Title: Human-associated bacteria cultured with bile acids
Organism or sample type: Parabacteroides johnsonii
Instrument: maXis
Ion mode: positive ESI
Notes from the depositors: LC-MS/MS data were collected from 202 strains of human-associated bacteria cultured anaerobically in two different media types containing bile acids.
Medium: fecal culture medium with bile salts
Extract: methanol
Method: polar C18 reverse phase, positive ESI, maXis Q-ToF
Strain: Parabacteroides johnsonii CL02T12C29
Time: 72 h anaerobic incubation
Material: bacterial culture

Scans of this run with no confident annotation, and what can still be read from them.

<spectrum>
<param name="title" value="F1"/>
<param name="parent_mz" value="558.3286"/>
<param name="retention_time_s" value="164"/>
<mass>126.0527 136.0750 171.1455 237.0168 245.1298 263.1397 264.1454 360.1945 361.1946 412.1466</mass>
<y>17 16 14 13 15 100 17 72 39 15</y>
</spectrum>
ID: Ion formula probably C29H44N5O6+.
Peak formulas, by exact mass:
  360.1945 C21H28O5+•
  263.1397 C14H19N2O3+
  245.1298 C14H17N2O2+

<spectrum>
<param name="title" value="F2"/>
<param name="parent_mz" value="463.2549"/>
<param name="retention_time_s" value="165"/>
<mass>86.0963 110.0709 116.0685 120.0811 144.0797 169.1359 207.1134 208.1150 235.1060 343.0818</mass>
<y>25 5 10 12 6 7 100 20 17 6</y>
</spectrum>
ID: Likely formula C23H34N4O6 ([M+H]+, ion C23H35N4O6+).
Peak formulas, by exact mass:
  207.1134 C11H15N2O2+
  120.0811 C8H10N+
  110.0709 C5H8N3+
  86.0963 C5H12N+

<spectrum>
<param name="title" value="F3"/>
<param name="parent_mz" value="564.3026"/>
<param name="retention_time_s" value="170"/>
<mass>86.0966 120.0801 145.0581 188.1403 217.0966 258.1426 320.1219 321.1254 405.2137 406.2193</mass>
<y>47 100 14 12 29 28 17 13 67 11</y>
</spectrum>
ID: Ion formula probably C27H42N5O8+.
Candidates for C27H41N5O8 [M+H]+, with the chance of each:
  CC(C)CC(NC(=O)C(C)NC(=O)OC(C)(C)C)C(=O)NC(CC(=O)O)C(=O)NC(Cc1ccccc1)C(N)=O (0.15)
  CCC(C)C(NC(=O)C(N)CC(=O)O)C(=O)NC(Cc1ccccc1)C(=O)NC(CC(C)C)C(=O)NCC(=O)O (0.04)
  CCC(C)C(NC(=O)C(Cc1ccccc1)NC(=O)C(CC(C)C)NC(=O)CN)C(=O)NC(CC(=O)O)C(=O)O (0.03)
  something else (0.78)
Peak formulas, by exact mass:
  405.2137 C20H29N4O5+
  217.0966 C10H11N5O+•
  188.1403 C8H18N3O2+
  120.0801 C8H10N+
  86.0966 C5H12N+

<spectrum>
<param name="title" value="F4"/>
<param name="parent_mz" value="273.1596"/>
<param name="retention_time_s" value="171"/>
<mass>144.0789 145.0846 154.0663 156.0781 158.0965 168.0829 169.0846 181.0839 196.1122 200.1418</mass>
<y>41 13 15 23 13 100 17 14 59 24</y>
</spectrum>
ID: Ion formula probably C16H21N2O2+. Much of the strong signal is not assigned to this ion.

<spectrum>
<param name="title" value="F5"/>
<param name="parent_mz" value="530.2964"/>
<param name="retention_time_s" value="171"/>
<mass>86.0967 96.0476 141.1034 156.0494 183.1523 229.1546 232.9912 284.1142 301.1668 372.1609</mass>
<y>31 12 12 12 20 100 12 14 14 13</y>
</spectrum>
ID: Ion formula probably C27H40N5O6+. This scan alone may not settle the call.
Candidates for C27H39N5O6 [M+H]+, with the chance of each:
  CCC(C)C(NC(=O)C1CCCN1C(=O)C(Cc1ccccc1)NC(=O)C1CCCN1C(=O)CN)C(=O)O (0.06)
  CC(C)CC(NC(=O)C1CCCN1C(=O)C(Cc1ccccc1)NC(=O)C1CCCN1C(=O)CN)C(=O)O (0.05)
  something else (0.89)
Peak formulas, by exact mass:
  372.1609 C24H22NO3+
  301.1668 C16H21N4O2+
  229.1546 C11H21N2O3+
  141.1034 C7H13N2O+
  86.0967 C5H12N+

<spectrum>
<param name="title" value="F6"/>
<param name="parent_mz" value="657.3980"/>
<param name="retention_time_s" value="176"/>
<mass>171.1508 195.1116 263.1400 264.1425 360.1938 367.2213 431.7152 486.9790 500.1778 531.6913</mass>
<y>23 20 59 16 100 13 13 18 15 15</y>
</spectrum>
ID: Likely formula C34H52N6O7 ([M+H]+, ion C34H53N6O7+). This scan alone may not settle the call.
Candidates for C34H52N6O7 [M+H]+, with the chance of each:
  CC(C)C(N)C(=O)NC(C(=O)NC(C(=O)N1CCCC1C(=O)N1CCCC1C(=O)NC(Cc1ccccc1)C(=O)O)C(C)C)C(C)C (0.23)
  something else (0.77)
Peak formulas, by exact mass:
  367.2213 C17H29N5O4+•
  263.1400 C14H19N2O3+
  195.1116 C8H13N5O+•

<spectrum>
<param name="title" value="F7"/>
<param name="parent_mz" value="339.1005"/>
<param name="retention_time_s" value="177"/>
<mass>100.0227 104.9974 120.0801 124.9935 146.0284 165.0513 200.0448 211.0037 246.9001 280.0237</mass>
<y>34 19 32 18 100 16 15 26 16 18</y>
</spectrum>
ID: Ion formula probably C15H19N2O5S+. This scan alone may not settle the call.

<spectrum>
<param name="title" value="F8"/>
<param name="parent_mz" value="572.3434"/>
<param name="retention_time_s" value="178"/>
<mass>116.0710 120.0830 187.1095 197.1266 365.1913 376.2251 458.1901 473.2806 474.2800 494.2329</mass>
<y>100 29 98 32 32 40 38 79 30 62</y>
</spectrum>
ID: Ion formula probably C30H46N5O6+. This scan alone may not settle the call.
Peak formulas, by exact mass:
  473.2806 C28H35N5O2+•
  365.1913 C27H25O+
  197.1266 C8H15N5O+•
  116.0710 C5H10NO2+

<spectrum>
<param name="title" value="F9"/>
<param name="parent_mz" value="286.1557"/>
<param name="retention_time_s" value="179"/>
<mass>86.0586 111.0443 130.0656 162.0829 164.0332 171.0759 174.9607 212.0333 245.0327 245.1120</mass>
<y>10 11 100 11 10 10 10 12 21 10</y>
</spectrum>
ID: Likely formula C16H19N3O2 ([M+H]+, ion C16H20N3O2+). This scan alone may not settle the call.
Peak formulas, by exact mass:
  130.0656 C9H8N+
  111.0443 C6H7O2+

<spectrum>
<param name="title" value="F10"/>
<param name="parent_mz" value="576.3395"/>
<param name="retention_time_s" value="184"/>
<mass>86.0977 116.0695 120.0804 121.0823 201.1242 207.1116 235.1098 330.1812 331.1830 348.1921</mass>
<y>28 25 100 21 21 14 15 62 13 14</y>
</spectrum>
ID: Ion formula probably C29H46N5O7+.
Candidates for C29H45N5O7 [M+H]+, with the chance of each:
  CCC(C)C(NC(=O)C(Cc1ccccc1)NC(=O)C(CC(C)C)NC(=O)C(N)CO)C(=O)N1CCCC1C(=O)O (in silico) (0.09)
  CCC(C)C(NC(=O)C(N)Cc1ccccc1)C(=O)NC(CO)C(=O)NC(C(=O)N1CCCC1C(=O)O)C(C)CC (in silico) (0.04)
  something else (0.87)
Peak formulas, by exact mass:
  348.1921 C18H26N3O4+
  330.1812 C18H24N3O3+
  207.1116 C9H13N5O+•
  201.1242 C9H17N2O3+
  120.0804 C8H10N+

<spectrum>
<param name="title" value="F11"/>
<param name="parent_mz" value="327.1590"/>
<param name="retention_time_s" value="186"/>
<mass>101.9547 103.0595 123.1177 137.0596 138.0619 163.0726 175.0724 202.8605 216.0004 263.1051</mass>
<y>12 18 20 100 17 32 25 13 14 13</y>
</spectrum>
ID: Ion formula C20H23O4+; adduct and structure open. Much of the strong signal is not assigned to this ion.

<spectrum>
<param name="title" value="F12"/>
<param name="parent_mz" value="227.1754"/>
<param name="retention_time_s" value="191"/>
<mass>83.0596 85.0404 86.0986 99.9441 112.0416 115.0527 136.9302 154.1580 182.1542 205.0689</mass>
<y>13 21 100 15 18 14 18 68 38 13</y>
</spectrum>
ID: Ion formula probably C12H23N2O2+. Much of the strong signal is not assigned to this ion.

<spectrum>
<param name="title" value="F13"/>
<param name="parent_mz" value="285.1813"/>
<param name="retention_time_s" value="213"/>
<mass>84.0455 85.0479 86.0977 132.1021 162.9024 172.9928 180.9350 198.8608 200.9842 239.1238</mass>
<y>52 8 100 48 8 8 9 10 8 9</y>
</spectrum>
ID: Ion formula probably C14H25N2O4+. This scan alone may not settle the call.

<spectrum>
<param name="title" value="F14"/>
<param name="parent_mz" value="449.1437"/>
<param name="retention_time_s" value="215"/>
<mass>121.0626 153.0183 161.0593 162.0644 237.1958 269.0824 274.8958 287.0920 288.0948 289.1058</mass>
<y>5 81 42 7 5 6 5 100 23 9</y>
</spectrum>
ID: [M+H]+ of C22H24O10; probably Isosakuranin, COc1ccc(C2CC(=O)c3c(O)cc(OC4OC(CO)C(O)C(O)C4O)cc3O2)cc1 or a near isomer.
Candidates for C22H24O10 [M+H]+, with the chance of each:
  Isosakuranin, COc1ccc(C2CC(=O)c3c(O)cc(OC4OC(CO)C(O)C(O)C4O)cc3O2)cc1 (0.24)
  something else (0.76)
Peak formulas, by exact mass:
  287.0920 C16H15O5+
  161.0593 C10H9O2+
  153.0183 C7H5O4+

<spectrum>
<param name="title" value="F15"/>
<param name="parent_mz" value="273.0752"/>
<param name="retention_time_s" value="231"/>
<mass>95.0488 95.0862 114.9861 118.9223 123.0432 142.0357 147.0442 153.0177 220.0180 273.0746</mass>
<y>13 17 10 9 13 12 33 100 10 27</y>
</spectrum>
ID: [M+H]+ of C15H12O5; a weak lead is naringenin, O=C1CC(c2ccc(O)cc2)Oc2cc(O)cc(O)c21 or something close to it.
Candidates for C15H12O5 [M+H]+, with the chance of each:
  naringenin, O=C1CC(c2ccc(O)cc2)Oc2cc(O)cc(O)c21 (0.12)
  Naringenin chalcone, O=C(C=Cc1ccc(O)cc1)c1c(O)cc(O)cc1O (0.10)
  5,7,3'-Trihydroxyflavanone, O=C1CC(c2cccc(O)c2)Oc2cc(O)cc(O)c21 (0.05)
  something else (0.73)
Peak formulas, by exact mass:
  273.0746 C15H13O5+ (precursor)
  153.0177 C7H5O4+
  147.0442 C9H7O2+
  95.0488 C6H7O+

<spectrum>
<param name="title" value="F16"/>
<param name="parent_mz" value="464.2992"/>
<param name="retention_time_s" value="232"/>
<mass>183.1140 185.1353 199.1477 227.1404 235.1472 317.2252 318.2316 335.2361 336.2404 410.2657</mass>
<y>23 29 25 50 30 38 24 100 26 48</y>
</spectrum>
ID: Ion formula C26H42NO6+; adduct and structure open. This scan alone may not settle the call.

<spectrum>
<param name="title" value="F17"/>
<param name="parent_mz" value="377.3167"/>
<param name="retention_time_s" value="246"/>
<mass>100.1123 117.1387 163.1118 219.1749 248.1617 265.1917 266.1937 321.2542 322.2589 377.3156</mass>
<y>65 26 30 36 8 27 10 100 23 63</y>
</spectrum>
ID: Likely CC(C)(C)c1cc(CCC(=O)NCCCCCCN)cc(C(C)(C)C)c1O (C23H40N2O2, [M+H]+). Likely class: Benzene and substituted derivatives.
Candidates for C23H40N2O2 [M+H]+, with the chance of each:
  CC(C)(C)c1cc(CCC(=O)NCCCCCCN)cc(C(C)(C)C)c1O (0.78)
  something else (0.22)
Peak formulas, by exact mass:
  377.3156 C23H41N2O2+ (precursor)
  321.2542 C19H33N2O2+ (piece *c1cc(CCC(=O)NCCCCCCN)cc(C(C)(C)C)c1O)
  265.1917 C15H25N2O2+
  219.1749 C15H23O+ (piece *Cc1cc(C(C)(C)C)c(O)c(C(C)(C)C)c1)
  163.1118 C11H15O+
  117.1387 C6H17N2+ (piece *NCCCCCCN)
  100.1123 C6H14N+ (piece *CCCCCCN)

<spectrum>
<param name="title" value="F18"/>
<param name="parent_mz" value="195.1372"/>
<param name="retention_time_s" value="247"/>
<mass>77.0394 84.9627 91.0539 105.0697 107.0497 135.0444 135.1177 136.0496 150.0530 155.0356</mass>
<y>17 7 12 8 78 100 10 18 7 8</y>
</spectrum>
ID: Ion formula C12H19O2+; adduct and structure open. This scan alone may not settle the call. Much of the strong signal is not assigned to this ion.

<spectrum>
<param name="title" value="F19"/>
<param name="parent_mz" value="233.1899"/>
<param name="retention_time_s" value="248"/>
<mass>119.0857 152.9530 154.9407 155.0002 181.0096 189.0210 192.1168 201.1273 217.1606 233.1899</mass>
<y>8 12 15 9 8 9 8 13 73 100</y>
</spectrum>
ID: Ion formula C16H25O+; adduct and structure open. This scan alone may not settle the call.

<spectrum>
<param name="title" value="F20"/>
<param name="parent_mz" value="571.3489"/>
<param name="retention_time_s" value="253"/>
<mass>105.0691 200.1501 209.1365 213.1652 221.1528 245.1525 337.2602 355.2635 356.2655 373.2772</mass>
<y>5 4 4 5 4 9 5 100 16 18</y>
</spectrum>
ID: Ion formula probably C30H51O10+. This scan alone may not settle the call. Much of the strong signal is not assigned to this ion.

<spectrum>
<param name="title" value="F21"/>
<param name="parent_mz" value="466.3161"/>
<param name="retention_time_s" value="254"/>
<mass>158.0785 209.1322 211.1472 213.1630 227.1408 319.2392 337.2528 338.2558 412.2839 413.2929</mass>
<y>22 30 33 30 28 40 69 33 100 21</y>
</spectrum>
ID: [M+H]+ of C26H43NO6; probably glycocholic acid, CC(CCC(=O)NCC(=O)O)C1CCC2C3C(O)CC4CC(O)CCC4(C)C3CC(O)C12C or a near isomer. Likely class: Steroids and steroid derivatives.
Candidates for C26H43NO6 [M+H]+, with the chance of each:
  glycocholic acid, CC(CCC(=O)NCC(=O)O)C1CCC2C3C(O)CC4CC(O)CCC4(C)C3CC(O)C12C (0.11)
  CC(CCC(=O)NCC(=O)O)C1CCC2C3(O)CCC4CC(O)CCC4(C)C3CC(O)C12C (0.08)
  CC(CCC(=O)NCC(=O)O)C1CCC2C3CC(O)C4C(O)CCCC4(C)C3CC(O)C12C (0.06)
  glycohyocholic acid, CC(CCC(=O)NCC(=O)O)C1CCC2C3C(O)C(O)C4CC(O)CCC4(C)C3CCC12C (0.06)
  CC(CCC(=O)NCC(=O)O)C1CCC2C3CC(O)C4CC(O)CCC4(C)C3CC(O)C12C (0.04)
  something else (0.65)
Peak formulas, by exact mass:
  413.2929 C26H39NO3+•
  412.2839 C26H38NO3+ loss of 3 H2O
  337.2528 C24H33O+
  209.1322 C16H17+

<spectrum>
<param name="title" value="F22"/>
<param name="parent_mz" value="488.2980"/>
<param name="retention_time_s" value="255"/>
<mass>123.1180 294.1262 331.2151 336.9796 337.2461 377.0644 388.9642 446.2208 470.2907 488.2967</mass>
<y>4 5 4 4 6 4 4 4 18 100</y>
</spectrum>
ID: Ion formula probably C26H43NNaO6+.

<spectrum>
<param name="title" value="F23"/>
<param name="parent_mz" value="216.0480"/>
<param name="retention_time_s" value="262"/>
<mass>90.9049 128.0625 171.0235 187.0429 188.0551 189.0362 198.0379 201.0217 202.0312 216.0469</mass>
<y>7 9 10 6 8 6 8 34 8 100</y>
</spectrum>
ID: Ion formula C12H10NOS+; adduct and structure open. This scan alone may not settle the call.

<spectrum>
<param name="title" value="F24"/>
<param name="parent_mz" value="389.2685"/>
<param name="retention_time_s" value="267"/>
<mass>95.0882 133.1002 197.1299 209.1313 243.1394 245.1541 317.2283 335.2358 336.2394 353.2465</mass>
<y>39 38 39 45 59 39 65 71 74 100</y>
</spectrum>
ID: Ion formula C24H37O4+; adduct and structure open.

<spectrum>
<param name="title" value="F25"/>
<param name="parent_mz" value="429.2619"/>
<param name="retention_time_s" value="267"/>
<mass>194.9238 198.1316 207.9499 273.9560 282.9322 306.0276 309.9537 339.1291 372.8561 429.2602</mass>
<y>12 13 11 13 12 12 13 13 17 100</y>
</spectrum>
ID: Ion formula probably C24H38NaO5+. This scan alone may not settle the call. Much of the strong signal is not assigned to this ion.

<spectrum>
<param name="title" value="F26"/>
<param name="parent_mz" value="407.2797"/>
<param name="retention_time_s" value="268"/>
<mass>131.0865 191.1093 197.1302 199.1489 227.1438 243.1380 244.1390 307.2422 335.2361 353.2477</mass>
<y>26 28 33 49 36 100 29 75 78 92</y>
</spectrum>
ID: Ion formula C24H39O5+; adduct and structure open. This scan alone may not settle the call.

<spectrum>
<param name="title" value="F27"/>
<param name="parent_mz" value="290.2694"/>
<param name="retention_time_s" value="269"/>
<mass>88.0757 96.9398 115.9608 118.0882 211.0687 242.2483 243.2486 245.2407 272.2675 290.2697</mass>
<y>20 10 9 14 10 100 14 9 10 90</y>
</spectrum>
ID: Ion formula probably C16H36NO3+.
Peak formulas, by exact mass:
  290.2697 C16H36NO3+ (precursor)
  242.2483 C15H32NO+ loss of CH4O2
  88.0757 C4H10NO+

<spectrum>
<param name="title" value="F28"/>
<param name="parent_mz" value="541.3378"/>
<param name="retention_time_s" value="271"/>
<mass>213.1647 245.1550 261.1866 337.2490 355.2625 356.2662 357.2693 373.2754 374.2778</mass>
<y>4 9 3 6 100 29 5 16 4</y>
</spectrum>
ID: Likely formula C29H48O9 ([M+H]+, ion C29H49O9+). Much of the strong signal is not assigned to this ion.

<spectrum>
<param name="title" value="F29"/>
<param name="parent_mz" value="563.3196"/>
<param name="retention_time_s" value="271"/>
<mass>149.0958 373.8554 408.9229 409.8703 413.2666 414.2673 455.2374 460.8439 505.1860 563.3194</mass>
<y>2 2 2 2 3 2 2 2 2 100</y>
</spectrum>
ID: Ion formula probably C29H48NaO9+.

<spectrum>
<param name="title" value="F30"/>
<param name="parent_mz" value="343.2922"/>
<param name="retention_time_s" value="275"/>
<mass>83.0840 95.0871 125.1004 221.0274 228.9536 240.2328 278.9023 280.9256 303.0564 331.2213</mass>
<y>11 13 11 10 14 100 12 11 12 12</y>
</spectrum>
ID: Unknown.

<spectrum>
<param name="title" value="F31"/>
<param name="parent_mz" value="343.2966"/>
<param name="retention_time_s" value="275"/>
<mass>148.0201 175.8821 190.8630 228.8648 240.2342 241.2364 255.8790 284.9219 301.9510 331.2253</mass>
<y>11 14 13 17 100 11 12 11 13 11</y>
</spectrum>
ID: Ion formula C19H39N2O3+; adduct and structure open. This scan alone may not settle the call. Much of the strong signal is not assigned to this ion.

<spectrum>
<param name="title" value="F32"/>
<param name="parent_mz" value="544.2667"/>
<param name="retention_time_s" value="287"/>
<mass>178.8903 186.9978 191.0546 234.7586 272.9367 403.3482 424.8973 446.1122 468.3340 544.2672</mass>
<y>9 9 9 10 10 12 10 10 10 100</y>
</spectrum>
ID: Ion formula probably C31H39NNaO6+. This scan alone may not settle the call.

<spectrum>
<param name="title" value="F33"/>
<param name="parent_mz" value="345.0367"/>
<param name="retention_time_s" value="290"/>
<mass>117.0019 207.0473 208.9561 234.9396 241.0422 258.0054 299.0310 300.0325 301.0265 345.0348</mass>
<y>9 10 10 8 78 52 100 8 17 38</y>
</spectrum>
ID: Ion formula probably C16H13N2O3S2+.
Peak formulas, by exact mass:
  345.0348 C16H13N2O3S2+ (precursor)
  299.0310 C15H11N2OS2+ loss of CH2O2
  258.0054 C13H8NOS2+ loss of C3H5NO2

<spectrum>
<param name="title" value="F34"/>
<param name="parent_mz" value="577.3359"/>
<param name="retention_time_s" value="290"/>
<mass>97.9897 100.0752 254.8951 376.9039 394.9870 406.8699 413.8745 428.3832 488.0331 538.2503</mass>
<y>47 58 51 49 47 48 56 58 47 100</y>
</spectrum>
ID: Ion formula probably C30H50NaO9+. This ion alone may not settle the call. Much of the strong signal is not assigned to this ion.
